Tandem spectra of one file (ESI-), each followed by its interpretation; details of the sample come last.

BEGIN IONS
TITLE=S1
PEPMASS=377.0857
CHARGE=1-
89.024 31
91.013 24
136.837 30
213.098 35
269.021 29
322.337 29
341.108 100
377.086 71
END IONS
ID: Precursor loses HCl to 341.108. RT 463 s. CE 30.

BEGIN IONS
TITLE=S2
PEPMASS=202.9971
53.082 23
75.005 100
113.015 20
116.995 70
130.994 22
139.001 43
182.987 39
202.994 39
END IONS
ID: Likely formula C5H4F4O4 ([M-H]-, ion C5H3F4O4-). Confidence 0.85. RT 469 s. CE 30.
Chance of each structure for C5H4F4O4 [M-H]-: 2,2,4,4-tetrafluoropentanedioic acid, O=C(O)C(F)(F)CC(F)(F)C(=O)O, p=0.38; 2,2,3,3-tetrafluoropentanedioic acid, O=C(O)CC(F)(F)C(F)(F)C(=O)O, p=0.29; 2,2,3,4-tetrafluoropentanedioic acid, O=C(O)C(F)C(F)C(F)(F)C(=O)O, p=0.07; other, p=0.26

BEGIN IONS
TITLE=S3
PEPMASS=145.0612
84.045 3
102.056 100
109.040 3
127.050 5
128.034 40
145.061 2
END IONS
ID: Precursor loses NH3 to 128.034, HNCO to 102.056. Main product ions: 128.034 C5H6NO3-, 127.050 C5H7N2O2-, 102.056 C4H8NO2-. Likely Glutamine, NC(=O)CCC(N)C(=O)O (C5H10N2O3, [M-H]-). Confidence 0.83. RT 470 s. CE 30.
Chance of each structure for C5H10N2O3 [M-H]-: Glutamine, NC(=O)CCC(N)C(=O)O, p=0.83; other, p=0.17

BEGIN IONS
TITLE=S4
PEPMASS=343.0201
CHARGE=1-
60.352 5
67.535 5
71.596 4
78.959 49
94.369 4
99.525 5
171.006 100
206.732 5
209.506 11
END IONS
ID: Peaks explained: 171.006 C3H8O6P-, 78.959 O3P-. Ion formula probably C6H17O12P2-. Confidence 0.86. RT 491 s. CE 30.

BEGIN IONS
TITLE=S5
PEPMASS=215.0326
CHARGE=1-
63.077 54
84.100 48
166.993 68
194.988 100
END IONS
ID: Ion formula C5H12O7P-; adduct and structure open. This scan alone may not settle the call. Some main peaks are unassigned, so the spectrum may be mixed. RT 503 s. CE 30.

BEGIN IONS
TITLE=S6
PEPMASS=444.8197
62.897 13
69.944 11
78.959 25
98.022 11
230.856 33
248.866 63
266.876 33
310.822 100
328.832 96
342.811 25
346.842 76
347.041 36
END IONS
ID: Likely inorganic or metal-containing ion. Confidence 0.80. RT 517 s. CE 30.

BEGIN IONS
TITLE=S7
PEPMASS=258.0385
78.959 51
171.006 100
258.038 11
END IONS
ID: Main product ions: 171.006 C3H8O6P-, 78.959 O3P-. [M-H]- of C6H14NO8P; best candidate, uncertain: glycero-3-phosphoserine, NC(COP(=O)(O)OCC(O)CO)C(=O)O. Likely class: Glycerophospholipids. Confidence 0.64. RT 570 s. CE 30.
Chance of each structure for C6H14NO8P [M-H]-: glycero-3-phosphoserine, NC(COP(=O)(O)OCC(O)CO)C(=O)O, p=0.64; NC(COP(=O)(O)OC(CO)CO)C(=O)O, p=0.05; other, p=0.31

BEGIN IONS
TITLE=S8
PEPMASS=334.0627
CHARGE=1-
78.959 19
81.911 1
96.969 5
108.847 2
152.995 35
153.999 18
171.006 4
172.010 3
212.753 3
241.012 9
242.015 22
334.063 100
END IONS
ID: Precursor loses C6H12O6 to 153.999. Likely formula C9H19O11P ([M-H]-, ion C9H18O11P-). What was isolated is the M+1 isotope of that ion. Confidence 0.93. RT 606 s. CE 30.

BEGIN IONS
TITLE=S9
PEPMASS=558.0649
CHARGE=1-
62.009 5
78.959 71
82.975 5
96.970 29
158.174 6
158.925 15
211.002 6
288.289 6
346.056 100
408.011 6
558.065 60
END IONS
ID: Fragments: 96.970 H2O4P-, 78.959 O3P-. [M-H]- of C15H23N5O14P2; a weak lead is Adenosine 5'-diphosphoribose, Nc1ncnc2c1ncn2C1OC(COP(=O)(O)OP(=O)(O)OCC2OC(O)C(O)C2O)C(O)C1O or something close to it. Confidence 0.54. RT 615 s. CE 30.
Chance of each structure for C15H23N5O14P2 [M-H]-: Adenosine 5'-diphosphoribose, Nc1ncnc2c1ncn2C1OC(COP(=O)(O)OP(=O)(O)OCC2OC(O)C(O)C2O)C(O)C1O, p=0.70; other, p=0.30

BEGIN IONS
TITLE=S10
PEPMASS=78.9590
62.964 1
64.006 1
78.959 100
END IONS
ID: Ion formula O3P-; adduct and structure open. Possibly formed in the source. RT 616 s. CE 30.

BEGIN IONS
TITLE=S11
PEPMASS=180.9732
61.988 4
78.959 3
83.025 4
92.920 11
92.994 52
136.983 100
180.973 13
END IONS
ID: Likely inorganic or metal-containing ion. Confidence 0.80. RT 979 s. CE 30.

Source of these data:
MS platform: Thermo Q Exactive HF hybrid Orbitrap
Study design: HEK293T cells transfected with GFP or SCCPDH-Myc were treated with DMSO or the CF corrector VX-445 to probe the off-target SCCPDH. Untargeted metabolomics tests whether SCCPDH overexpression alters amino acid metabolism and whether VX-445 gives opposite changes.
Run type: pooled QC
This injection: chromatography: HILIC; XBridge BEH Amide (100 x 2.1mm,2.5um); material: HEK cells
Data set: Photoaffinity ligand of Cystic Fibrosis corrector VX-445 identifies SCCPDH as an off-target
